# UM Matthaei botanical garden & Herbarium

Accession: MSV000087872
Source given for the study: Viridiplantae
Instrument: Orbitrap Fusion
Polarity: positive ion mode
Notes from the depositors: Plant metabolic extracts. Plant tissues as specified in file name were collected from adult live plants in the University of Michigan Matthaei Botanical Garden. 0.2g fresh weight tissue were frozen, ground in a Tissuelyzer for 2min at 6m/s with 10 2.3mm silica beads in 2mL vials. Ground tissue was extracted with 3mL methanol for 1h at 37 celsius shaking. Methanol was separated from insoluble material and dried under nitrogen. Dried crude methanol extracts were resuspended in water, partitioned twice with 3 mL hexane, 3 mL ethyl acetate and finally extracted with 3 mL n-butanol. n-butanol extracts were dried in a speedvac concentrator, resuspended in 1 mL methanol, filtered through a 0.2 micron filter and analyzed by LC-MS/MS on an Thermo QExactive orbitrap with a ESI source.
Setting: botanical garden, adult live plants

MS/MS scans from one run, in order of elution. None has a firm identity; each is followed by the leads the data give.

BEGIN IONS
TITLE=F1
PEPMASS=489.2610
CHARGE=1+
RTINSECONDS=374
67.0550 8 C5H7+
79.0549 5 C6H7+
81.0706 16 C6H9+
93.0702 6 C7H9+
95.0859 16 C7H11+
98.9848 9 H4O4P+
105.0705 4
107.0860 8 C8H11+
109.1017 10 C8H13+
119.0857 8 C9H11+
121.1013 10 C9H13+
123.1169 7 C9H15+
131.0857 6 C10H11+
133.1015 9 C10H13+
135.1172 11 C10H15+
145.1013 4 C11H13+
147.1171 10 C11H15+
149.1328 13 C11H17+
155.0104 55 C3H8O5P+
159.1168 9 C12H15+
161.1322 8 C12H17+
163.1483 6 C12H19+
173.1325 5 C13H17+
179.1441 3
187.1486 6 C14H19+
189.1642 3
201.1644 4
211.0367 3
229.0471 7 C6H14O7P+
243.2110 20 C18H27+
261.2216 35 C18H29O+
277.2148 4
317.2480 10 C21H33O2+
335.2581 100 C21H35O3+
415.2231 4
471.2504 12 C24H40O7P+
END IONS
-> Best ion formula, uncertain: C24H42O8P+.

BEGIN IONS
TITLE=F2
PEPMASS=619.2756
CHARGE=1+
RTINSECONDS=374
51.9409 2
65.0136 2
70.0658 4 C4H8N+
88.0805 3
88.8651 3
122.0967 100 C8H12N+
124.0494 3
124.1124 4 C8H14N+
150.0913 8 C9H12NO+
151.0780 3
164.0704 9 C9H10NO2+
176.1077 3
181.0970 6 C9H13N2O2+
191.0821 6 C10H11N2O2+
204.1015 3
261.0868 36 C13H13N2O4+
272.0921 3
290.1059 3
305.1130 3
307.1292 6 C15H19N2O5+
309.1000 3
398.1701 13 C18H26N2O8+•
402.1375 3
428.2200 8
436.1876 5 C24H26N3O5+
438.2033 4 C24H28N3O5+
452.1830 4
454.1971 4 C24H28N3O6+
456.2146 4
464.1802 14
470.1924 11 C24H28N3O7+
527.2628 4
591.2799 10
601.2659 10 C33H37N4O7+
605.2114 3
619.2723 4 C33H39N4O8+ precursor
END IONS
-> Likely formula C33H38N4O8 ([M+H]+, ion C33H39N4O8+).

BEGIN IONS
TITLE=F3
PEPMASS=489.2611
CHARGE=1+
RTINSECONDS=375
55.0552 3
67.0552 9 C5H7+
79.0550 4
81.0703 16 C6H9+
83.0864 4
93.0704 9 C7H9+
95.0861 20 C7H11+
98.9847 10 H4O4P+
107.0860 8 C8H11+
109.1015 13 C8H13+
119.0859 7 C9H11+
121.1018 12 C9H13+
123.1172 6 C9H15+
131.0855 6 C10H11+
133.1015 9 C10H13+
135.1167 13 C10H15+
137.0002 3
137.1326 4
145.1011 7 C11H13+
147.1169 7 C11H15+
149.1328 9 C11H17+
155.0105 57 C3H8O5P+
159.1167 8 C12H15+
161.1327 5 C12H17+
163.1483 9 C12H19+
173.1326 9 C13H17+
175.1474 5
187.1484 5 C14H19+
211.0370 5 C6H12O6P+
229.0472 7 C6H14O7P+
243.2104 22 C18H27+
261.2216 40 C18H29O+
317.2467 15
335.2580 100 C21H35O3+
415.2231 3
471.2496 13
END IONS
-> Best ion formula, uncertain: C24H42O8P+.

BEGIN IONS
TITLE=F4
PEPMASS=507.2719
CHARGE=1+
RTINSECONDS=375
55.0551 2
67.0551 6 C5H7+
69.0708 4
79.0549 3
81.0705 11 C6H9+
83.0861 3
91.0549 2
93.0704 9 C7H9+
95.0860 12 C7H11+
98.9846 7 H4O4P+
105.0703 4 C8H9+
107.0859 7 C8H11+
109.1014 8 C8H13+
119.0860 6 C9H11+
121.1017 6 C9H13+
123.1172 3
131.0856 3
133.1014 6 C10H13+
135.1171 6 C10H15+
145.1012 3
147.1165 3
149.1326 6 C11H17+
155.0106 15 C3H8O5P+
159.1173 5 C12H15+
161.1325 4
173.0214 8 C3H10O6P+
173.1322 4 C13H17+
175.1479 3
243.2108 5 C18H27+
247.0584 4
261.2214 13 C18H29O+
317.2486 5 C21H33O2+
335.2581 100 C21H35O3+
471.2500 3
END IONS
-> Likely the lipid LPG 18:3 (C24H43O9P, [M+H]+).

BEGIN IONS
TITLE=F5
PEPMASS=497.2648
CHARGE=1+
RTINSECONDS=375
83.0499 16 C5H7O+
84.0452 4
105.0703 11 C8H9+
107.0860 5 C8H11+
119.0858 2
122.0967 40 C8H12N+
133.1013 5 C10H13+
135.0806 52 C9H11O+
147.0807 5 C10H11O+
159.0802 4
159.1170 8 C12H15+
161.0963 9 C11H13O+
161.1326 5 C12H17+
163.0754 32 C10H11O2+
173.0599 3
173.1328 8 C13H17+
184.0732 21 C9H12O4+•
185.0775 3
187.1108 11
188.1068 12 C12H14NO+
189.1275 4
191.0706 4 C11H11O3+
201.1279 15 C14H17O+
203.1431 8 C14H19O+
205.1361 34
219.1380 53 C14H19O2+
229.1224 23 C15H17O2+
233.1288 51 C13H17N2O2+
234.1124 20 C13H16NO3+
245.1539 8 C16H21O2+
247.1326 17 C15H19O3+
251.1389 100 C13H19N2O3+
257.2459 3
358.1654 9 C20H24NO5+
479.2531 12
497.2673 8 C28H37N2O6+ precursor
END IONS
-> Likely formula C28H36N2O6 ([M+H]+, ion C28H37N2O6+).

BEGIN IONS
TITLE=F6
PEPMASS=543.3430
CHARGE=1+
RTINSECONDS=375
70.0659 4
71.0498 2
81.0704 4 C6H9+
113.0964 2
150.0548 4
152.0709 7 C8H10NO2+
273.1841 3
291.1955 10 C18H27O3+
300.1594 10 C18H22NO3+
318.1703 12 C18H24NO4+
424.2465 5
438.2626 3
442.2599 4
456.2740 21 C27H38NO5+
474.2852 100 C27H40NO6+
END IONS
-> Best ion formula, uncertain: C31H47N2O6+.

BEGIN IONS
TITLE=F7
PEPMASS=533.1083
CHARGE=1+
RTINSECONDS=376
66.0871 1
137.0599 5 C8H9O2+
175.0753 8 C11H11O2+
203.0700 10 C12H11O3+
217.0489 2 C12H9O4+
243.0650 9 C14H11O4+
287.0553 1
299.0549 2 C16H11O6+
337.0334 8
353.0665 3 C19H13O7+
420.0854 2
441.0950 1
443.1140 5 C26H19O7+
457.0920 3 C26H17O8+
461.1208 1
469.0908 11
471.1087 3 C27H19O8+
487.1025 33 C27H19O9+
497.0872 2 C28H17O9+
515.0961 9
533.1079 100 C28H21O11+ precursor
END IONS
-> Likely formula C28H20O11 ([M+H]+, ion C28H21O11+).

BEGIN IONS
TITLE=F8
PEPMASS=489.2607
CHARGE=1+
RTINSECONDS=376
67.0550 10 C5H7+
69.0706 4 C5H9+
79.0548 6 C6H7+
81.0704 19 C6H9+
83.0858 4
91.0547 5 C7H7+
93.0703 13 C7H9+
95.0861 14 C7H11+
98.9847 11 H4O4P+
105.0704 8 C8H9+
107.0858 9 C8H11+
109.1015 13 C8H13+
119.0857 12 C9H11+
121.1015 11 C9H13+
123.1174 5 C9H15+
131.0852 7 C10H11+
133.1011 7 C10H13+
135.1171 11 C10H15+
137.0000 6 C3H6O4P+
137.1329 5 C10H17+
145.1011 6 C11H13+
147.1167 10 C11H15+
149.1324 15 C11H17+
155.0105 62 C3H8O5P+
161.1325 7 C12H17+
163.1480 10 C12H19+
173.1324 9 C13H17+
177.1637 6 C13H21+
187.1476 7 C14H19+
211.0370 9 C6H12O6P+
229.0461 6
243.2103 18 C18H27+
261.2215 41 C18H29O+
317.2471 17 C21H33O2+
335.2582 100 C21H35O3+
471.2507 14 C24H40O7P+
END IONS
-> Best ion formula, uncertain: C24H42O8P+.

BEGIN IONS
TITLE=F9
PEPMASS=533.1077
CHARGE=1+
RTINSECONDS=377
137.0599 4 C8H9O2+
175.0766 4 C11H11O2+
203.0705 8 C12H11O3+
243.0658 7 C14H11O4+
263.7971 2
337.0363 4
349.9466 2
353.0617 3
420.0849 3
469.0915 10 C27H17O8+
471.1116 4
487.1021 34 C27H19O9+
515.1005 11
515.1683 3
526.9296 2
533.1083 100 C28H21O11+ precursor
END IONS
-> Likely formula C28H20O11 ([M+H]+, ion C28H21O11+).

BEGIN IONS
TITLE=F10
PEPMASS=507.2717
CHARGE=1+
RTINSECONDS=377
67.0550 7 C5H7+
69.0706 3
79.0548 3
81.0705 13 C6H9+
83.0861 3
91.0548 2
93.0703 5 C7H9+
95.0860 13 C7H11+
98.9845 5 H4O4P+
105.0705 3
107.0860 7 C8H11+
109.1015 7 C8H13+
119.0856 5 C9H11+
121.1014 7 C9H13+
123.1168 3
131.0858 4
133.1016 5 C10H13+
135.1167 6 C10H15+
145.1009 4
147.1168 7 C11H15+
149.1327 5 C11H17+
155.0106 15 C3H8O5P+
159.1166 2
161.1326 4 C12H17+
163.1485 2
173.0211 6 C3H10O6P+
173.1325 2
229.0468 2
243.2109 6 C18H27+
247.0578 3
261.2213 13 C18H29O+
289.0521 7
317.2462 7
335.2579 100 C21H35O3+
471.2534 3
END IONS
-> Likely the lipid LPG 18:3 (C24H43O9P, [M+H]+).

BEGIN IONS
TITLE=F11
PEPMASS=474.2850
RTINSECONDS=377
71.0498 6 C4H7O+
81.0705 6 C6H9+
103.9790 3
113.0962 5 C7H13O+
143.1075 4 C8H15O2+
150.0549 4 C8H8NO2+
152.0707 13 C8H10NO2+
273.1854 6 C18H25O2+
291.1969 15 C18H27O3+
300.1602 20 C18H22NO3+
301.3414 3
304.7358 3
305.2108 4 C19H29O3+
318.1698 14 C18H24NO4+
344.1853 7 C20H26NO4+
414.3781 4
424.2477 12 C26H34NO4+
438.2655 4 C27H36NO4+
442.2569 8
456.2736 33
474.2853 100 C27H40NO6+ precursor
END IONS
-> Composition C27H40NO6+; not identified further.

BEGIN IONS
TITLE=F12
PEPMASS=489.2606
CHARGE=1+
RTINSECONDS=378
67.0550 9 C5H7+
69.0707 5 C5H9+
71.0499 6 C4H7O+
81.0704 18 C6H9+
85.0291 6 C4H5O2+
93.0703 10 C7H9+
95.0860 16 C7H11+
98.9849 8 H4O4P+
107.0858 9 C8H11+
109.1013 9 C8H13+
119.0855 6 C9H11+
121.1011 15 C9H13+
123.1172 5 C9H15+
127.0392 5 C6H7O3+
133.1014 6 C10H13+
135.1168 9 C10H15+
145.1013 6 C11H13+
147.1169 7 C11H15+
149.1327 12 C11H17+
155.0104 51 C3H8O5P+
159.1173 6 C12H15+
161.1325 9 C12H17+
163.1481 10 C12H19+
173.1328 8 C13H17+
205.1585 27 C14H21O+
206.1621 35
211.0369 7 C6H12O6P+
229.0473 8 C6H14O7P+
243.2100 14
261.2209 39 C18H29O+
317.2466 11
335.2172 5
335.2578 100 C21H35O3+
377.2157 7
457.2776 5
471.2508 11 C24H40O7P+
END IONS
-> Best ion formula, uncertain: C24H42O8P+.

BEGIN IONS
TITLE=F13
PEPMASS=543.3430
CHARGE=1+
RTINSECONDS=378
70.0658 5 C4H8N+
71.0497 3
81.0704 5 C6H9+
113.0966 3
150.0550 6 C8H8NO2+
152.0708 9 C8H10NO2+
255.1342 2
273.1838 4
291.1956 17 C18H27O3+
300.1585 16
305.2120 2
318.1702 12 C18H24NO4+
406.2420 2
424.2482 5 C26H34NO4+
438.2601 3
456.2755 19 C27H38NO5+
474.2851 100 C27H40NO6+
END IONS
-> Best ion formula, uncertain: C31H47N2O6+.

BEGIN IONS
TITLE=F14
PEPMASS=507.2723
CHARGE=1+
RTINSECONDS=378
67.0550 7 C5H7+
81.0705 11 C6H9+
91.0547 2
93.0703 7 C7H9+
95.0860 15 C7H11+
98.9845 6 H4O4P+
105.0702 6 C8H9+
107.0858 7 C8H11+
109.1014 6 C8H13+
119.0857 6 C9H11+
121.1015 7 C9H13+
123.1171 4
133.1014 6 C10H13+
135.1168 6 C10H15+
137.1325 2
145.1010 4
147.1170 5 C11H15+
149.1322 5 C11H17+
155.0105 13 C3H8O5P+
159.1169 4
161.1317 4
163.1481 2
173.0207 7 C3H10O6P+
173.1326 4
175.1489 3
201.1615 2
243.2109 4
247.0590 3
261.2215 12 C18H29O+
292.1985 3
317.2464 7
335.2581 100 C21H35O3+
471.2510 4 C24H40O7P+
END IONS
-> Likely the lipid LPG 18:3 (C24H43O9P, [M+H]+).

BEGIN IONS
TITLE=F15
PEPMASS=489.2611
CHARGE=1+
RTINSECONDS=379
67.0550 7 C5H7+
71.0503 5
81.0705 14 C6H9+
83.0861 4
93.0703 6 C7H9+
95.0859 12 C7H11+
97.1017 4 C7H13+
98.9845 7 H4O4P+
105.0705 4 C8H9+
107.0859 8 C8H11+
109.1016 14 C8H13+
119.0857 6 C9H11+
121.1013 13 C9H13+
123.1171 4
131.0859 5 C10H11+
133.1011 10 C10H13+
135.1171 11 C10H15+
137.1326 4 C10H17+
145.1009 6 C11H13+
147.1166 6 C11H15+
149.1326 6 C11H17+
155.0103 57 C3H8O5P+
159.1165 5 C12H15+
161.1325 7 C12H17+
163.1481 4 C12H19+
173.1328 5 C13H17+
187.1466 4
206.1623 7
211.0361 6 C6H12O6P+
229.0471 6 C6H14O7P+
243.2099 20
261.2207 30
317.2473 12 C21H33O2+
335.2581 100 C21H35O3+
457.2788 4
471.2509 13 C24H40O7P+
END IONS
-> Best ion formula, uncertain: C24H42O8P+.

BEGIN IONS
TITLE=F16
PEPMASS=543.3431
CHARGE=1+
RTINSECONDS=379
70.0659 4
71.0498 4
81.0705 4 C6H9+
113.0963 3
150.0550 6 C8H8NO2+
152.0704 9 C8H10NO2+
273.1847 5 C18H25O2+
291.1952 22 C18H27O3+
300.1592 19 C18H22NO3+
318.1698 13 C18H24NO4+
424.2488 5 C26H34NO4+
456.2747 17 C27H38NO5+
474.2853 100 C27H40NO6+
END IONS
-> Best ion formula, uncertain: C31H47N2O6+.
